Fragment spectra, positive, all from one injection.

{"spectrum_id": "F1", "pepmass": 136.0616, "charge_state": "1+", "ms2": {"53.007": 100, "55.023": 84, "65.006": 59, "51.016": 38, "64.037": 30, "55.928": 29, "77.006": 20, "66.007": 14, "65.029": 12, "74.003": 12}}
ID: Tentative composition C5H6N5+. Some main peaks are unassigned, so the spectrum may be mixed. RT 70 s.

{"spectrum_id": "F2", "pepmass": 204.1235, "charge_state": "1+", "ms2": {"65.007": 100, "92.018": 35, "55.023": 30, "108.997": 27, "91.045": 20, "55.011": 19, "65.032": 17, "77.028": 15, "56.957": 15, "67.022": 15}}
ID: Tentative composition C10H14N5+. This scan alone may not settle the call. Some main peaks are unassigned, so the spectrum may be mixed. RT 73 s.

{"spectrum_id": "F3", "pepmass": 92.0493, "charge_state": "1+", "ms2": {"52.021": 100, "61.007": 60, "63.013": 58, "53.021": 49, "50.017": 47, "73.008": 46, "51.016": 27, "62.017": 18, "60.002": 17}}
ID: The ion is C6H6N+. This scan alone may not settle the call. Some main peaks are unassigned, so the spectrum may be mixed. RT 76 s.

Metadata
Organism: Antarctic bacteria
Instrument: Agilent QTOF
Run details: medium: M2
Dataset: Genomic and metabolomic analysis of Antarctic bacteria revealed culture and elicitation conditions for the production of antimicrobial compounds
Tags: Metabolome, Antarctic, Bacteria
